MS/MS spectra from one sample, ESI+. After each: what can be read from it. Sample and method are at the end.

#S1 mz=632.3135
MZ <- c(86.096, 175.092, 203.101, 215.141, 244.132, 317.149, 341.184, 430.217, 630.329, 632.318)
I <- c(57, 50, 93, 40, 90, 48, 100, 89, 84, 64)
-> Fragments with one fitting formula: 86.096 C5H12N+. No confident formula. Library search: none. Elutes at 1.9 min.

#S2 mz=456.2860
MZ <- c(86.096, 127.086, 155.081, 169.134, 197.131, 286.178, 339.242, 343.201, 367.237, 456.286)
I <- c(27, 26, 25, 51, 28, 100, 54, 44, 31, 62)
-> Candidate ion formulas, none certain: C26H38N3O4+ (score 0.75, explains 97%). Top candidate: [M+H]+ of C26H37N3O4. If C26H38N3O4+: assigned ions: 367.237 C23H31N2O2+, 343.201 C20H27N2O3+, 339.242 C22H31N2O+, 197.131 C15H17+, 169.134 C9H17N2O+, 155.081 C7H11N2O2+, 127.086 C6H11N2O+, 86.096 C5H12N+. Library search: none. Elutes at 1.9 min.

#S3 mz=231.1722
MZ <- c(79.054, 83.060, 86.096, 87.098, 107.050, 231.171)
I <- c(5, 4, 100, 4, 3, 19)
ann <- c("C6H7+", "C4H7N2+", "C5H12N+", NA, NA, "C11H23N2O3+ precursor")
-> [M+H]+ of C11H22N2O3; a weak lead is H-Ile-Val-OH, CCC(C)C(N)C(=O)NC(C(=O)O)C(C)C or something close to it. Confidence 0.56. Elutes at 1.9 min.
Structure candidates for C11H22N2O3 [M+H]+, most likely first: H-Ile-Val-OH, CCC(C)C(N)C(=O)NC(C(=O)O)C(C)C (0.25) | Leucylvaline, CC(C)CC(N)C(=O)NC(C(=O)O)C(C)C (0.06) | something else (0.69)

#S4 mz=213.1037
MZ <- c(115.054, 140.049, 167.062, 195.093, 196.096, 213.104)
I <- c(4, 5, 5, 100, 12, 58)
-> Precursor loses H2O to 195.093. Candidate ion formulas, none certain: C10H17N2OS+ (score 0.58, explains 78%); C11H18O2P+ (score 0.25, explains 68%); C12H18ClO+ (score 0.14, explains 68%). Top candidate: [M+H]+ of C10H16N2OS. If C10H17N2OS+: assigned ions: 195.093 C10H15N2S+, 167.062 C8H11N2S+. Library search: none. Elutes at 1.9 min.

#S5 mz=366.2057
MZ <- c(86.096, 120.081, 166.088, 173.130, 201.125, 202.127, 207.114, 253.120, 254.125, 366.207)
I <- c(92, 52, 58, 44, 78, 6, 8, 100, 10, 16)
ann <- c("C5H12N+", "C8H10N+", "C9H12NO2+", "C8H17N2O2+", NA, NA, "C11H15N2O2+", NA, NA, NA)
-> [M+H]+ of C18H27N3O5; a weak lead is Leu-Ser-Phe, CC(C)CC(N)C(=O)NC(CO)C(=O)NC(Cc1ccccc1)C(=O)O or something close to it. Class: Polypeptides. Confidence 0.53. Elutes at 2.0 min.
Structure candidates for C18H27N3O5 [M+H]+, most likely first: Leu-Ser-Phe, CC(C)CC(N)C(=O)NC(CO)C(=O)NC(Cc1ccccc1)C(=O)O (0.32) | Ile-Ser-Phe, CCC(C)C(N)C(=O)NC(CO)C(=O)NC(Cc1ccccc1)C(=O)O (0.10) | something else (0.58)

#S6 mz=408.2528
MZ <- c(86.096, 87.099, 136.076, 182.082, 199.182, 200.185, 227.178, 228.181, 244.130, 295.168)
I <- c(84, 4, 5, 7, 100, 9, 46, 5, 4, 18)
ann <- c("C5H12N+", NA, "C8H10NO+", "C9H12NO3+", NA, NA, "C17H23+", NA, NA, "C20H23O2+")
-> The ion is C21H34N3O5+. Confidence 1.00. Elutes at 2.0 min.

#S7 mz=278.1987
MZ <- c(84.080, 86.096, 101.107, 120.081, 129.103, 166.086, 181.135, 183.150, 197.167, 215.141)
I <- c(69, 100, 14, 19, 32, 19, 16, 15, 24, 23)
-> Fragments with one fitting formula: 101.107 C5H13N2+, 86.096 C5H12N+, 84.080 C5H10N+. No confident formula. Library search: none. Elutes at 2.0 min.

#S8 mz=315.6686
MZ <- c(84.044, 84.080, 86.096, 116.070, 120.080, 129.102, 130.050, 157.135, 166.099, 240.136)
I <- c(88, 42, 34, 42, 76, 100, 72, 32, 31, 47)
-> Fragments with one fitting formula: 86.096 C5H12N+, 84.080 C5H10N+. No confident formula. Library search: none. Elutes at 2.0 min.

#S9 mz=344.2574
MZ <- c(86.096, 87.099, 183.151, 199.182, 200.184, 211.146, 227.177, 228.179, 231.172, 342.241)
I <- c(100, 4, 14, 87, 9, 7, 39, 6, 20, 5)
ann <- c("C5H12N+", NA, NA, NA, NA, NA, "C12H23N2O2+", NA, NA, NA)
-> [M+H]+ of C17H33N3O4; a weak lead is Leu-Ile-Val, CCC(C)C(NC(=O)C(N)CC(C)C)C(=O)NC(C(=O)O)C(C)C or something close to it. Confidence 0.52. Elutes at 2.0 min.
Structure candidates for C17H33N3O4 [M+H]+, most likely first: Ile-Ile-Val, CCC(C)C(N)C(=O)NC(C(=O)NC(C(=O)O)C(C)C)C(C)CC (0.18) | Leu-Ile-Val, CCC(C)C(NC(=O)C(N)CC(C)C)C(=O)NC(C(=O)O)C(C)C (0.07) | Ile-Leu-Val, CCC(C)C(N)C(=O)NC(CC(C)C)C(=O)NC(C(=O)O)C(C)C (0.07) | Leu-Leu-Val, CC(C)CC(N)C(=O)NC(CC(C)C)C(=O)NC(C(=O)O)C(C)C (0.05) | something else (0.63)

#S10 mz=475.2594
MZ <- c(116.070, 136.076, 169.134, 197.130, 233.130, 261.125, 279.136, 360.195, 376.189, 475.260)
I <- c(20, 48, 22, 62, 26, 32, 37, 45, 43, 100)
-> Fragments with one fitting formula: 116.070 C5H10NO2+. No confident formula. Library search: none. Elutes at 2.0 min.

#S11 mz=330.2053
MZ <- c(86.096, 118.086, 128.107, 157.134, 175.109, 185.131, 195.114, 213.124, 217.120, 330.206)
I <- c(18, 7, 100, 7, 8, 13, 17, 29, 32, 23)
ann <- c("C5H12N+", "C5H12NO2+", "C7H14NO+", "C8H17N2O+", NA, "C14H17+", NA, "C10H17N2O3+", NA, NA)
-> Best ion formula, uncertain: C15H28N3O5+. Confidence 0.62. Elutes at 2.2 min.

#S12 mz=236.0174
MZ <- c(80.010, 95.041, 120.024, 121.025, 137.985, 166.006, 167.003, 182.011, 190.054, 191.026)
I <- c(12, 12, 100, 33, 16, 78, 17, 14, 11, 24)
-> Candidate ion formulas, none certain: C8H5F3NO4+ (score 0.18, explains 55%). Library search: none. Elutes at 2.9 min.

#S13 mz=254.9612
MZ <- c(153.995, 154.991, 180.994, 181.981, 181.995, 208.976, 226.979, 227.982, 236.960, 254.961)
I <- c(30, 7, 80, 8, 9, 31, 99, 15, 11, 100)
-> Reads as inorganic or metal-containing ion. Confidence 0.80. Elutes at 3.1 min.

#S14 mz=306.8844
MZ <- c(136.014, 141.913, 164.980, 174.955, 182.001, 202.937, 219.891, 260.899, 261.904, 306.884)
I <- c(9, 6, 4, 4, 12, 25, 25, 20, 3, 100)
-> Reads as inorganic or metal-containing ion. Confidence 0.80. Elutes at 3.2 min.

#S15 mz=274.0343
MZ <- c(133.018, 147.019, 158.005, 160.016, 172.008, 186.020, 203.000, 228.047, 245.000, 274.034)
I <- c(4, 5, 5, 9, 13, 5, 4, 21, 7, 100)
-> No confident formula. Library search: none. Elutes at 3.3 min.

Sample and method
Organism listed for the study: Escherichia coli
Acquired on: maXis 4G
Study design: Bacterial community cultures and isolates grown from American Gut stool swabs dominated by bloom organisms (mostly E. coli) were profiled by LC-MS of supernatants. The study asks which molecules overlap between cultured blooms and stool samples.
Extract: solid-phase extraction, methanol eluate
Material: culture supernatant
Medium: tryptic soy broth
Study: AMG Bloom Attack
